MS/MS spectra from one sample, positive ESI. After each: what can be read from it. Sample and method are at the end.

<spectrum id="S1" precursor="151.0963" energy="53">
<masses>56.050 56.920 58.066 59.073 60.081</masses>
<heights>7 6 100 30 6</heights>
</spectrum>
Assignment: Best ion formula, uncertain: C6H15O4+. This scan alone may not settle the call. Much of the strong signal is not assigned to this ion. Elutes at 1080 s.

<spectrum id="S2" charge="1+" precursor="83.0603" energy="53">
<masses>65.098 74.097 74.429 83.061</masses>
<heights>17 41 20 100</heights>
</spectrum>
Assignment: Ion formula C4H7N2+; adduct and structure open. This scan alone may not settle the call. Elutes at 1083 s.

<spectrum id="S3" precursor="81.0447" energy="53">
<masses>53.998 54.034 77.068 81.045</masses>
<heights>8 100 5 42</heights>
<label>"" "C3H4N+" "" "C4H5N2+ precursor"</label>
</spectrum>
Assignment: C4H5N2+; most likely C4H4N2 as [M+H]+. No structure assigned. Elutes at 1083 s.
Structure candidates for C4H4N2 [M+H]+, most likely first: Pyrimidine, c1cncnc1 (0.37) | Pyrazine, c1cnccn1 (0.24) | Pyridazine, c1ccnnc1 (0.08) | not listed (0.31)

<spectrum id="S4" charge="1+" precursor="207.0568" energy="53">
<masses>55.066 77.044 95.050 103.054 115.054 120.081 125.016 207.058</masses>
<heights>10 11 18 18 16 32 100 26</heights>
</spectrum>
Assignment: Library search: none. Formula: undetermined. Elutes at 1083 s.

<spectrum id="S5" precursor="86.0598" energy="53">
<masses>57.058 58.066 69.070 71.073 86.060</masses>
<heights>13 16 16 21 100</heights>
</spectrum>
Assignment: Ion formula C4H8NO+; adduct and structure open. This scan alone may not settle the call. The spectrum may be mixed. Elutes at 1083 s.

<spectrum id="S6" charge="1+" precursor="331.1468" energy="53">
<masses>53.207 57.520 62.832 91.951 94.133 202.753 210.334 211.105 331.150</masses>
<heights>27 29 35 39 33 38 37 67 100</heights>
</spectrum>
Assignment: Ion formula C12H24N2NaO7+; adduct and structure open. Another ion of the same compound would help confirm this. Much of the strong signal is not assigned to this ion. Elutes at 1084 s.

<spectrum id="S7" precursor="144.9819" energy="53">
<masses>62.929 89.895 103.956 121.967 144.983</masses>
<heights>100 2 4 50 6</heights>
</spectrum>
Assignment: Likely inorganic or metal-containing ion. Elutes at 1086 s.

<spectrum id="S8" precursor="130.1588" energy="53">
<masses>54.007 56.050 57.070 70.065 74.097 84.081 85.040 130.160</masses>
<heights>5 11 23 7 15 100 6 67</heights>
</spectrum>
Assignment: Best ion formula, uncertain: C8H20N+. Elutes at 1086 s.

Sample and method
Organism: Rattus norvegicus
Mass spectrometer: Thermo Q Exactive Orbitrap
Preparation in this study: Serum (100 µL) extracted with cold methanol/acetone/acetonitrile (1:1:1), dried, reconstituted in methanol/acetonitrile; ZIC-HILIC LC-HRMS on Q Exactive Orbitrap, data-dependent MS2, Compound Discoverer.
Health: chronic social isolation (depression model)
Dose: 15 mg/kg/day
Treatment: fluoxetine
Material: serum
Time: 3 weeks treatment
Data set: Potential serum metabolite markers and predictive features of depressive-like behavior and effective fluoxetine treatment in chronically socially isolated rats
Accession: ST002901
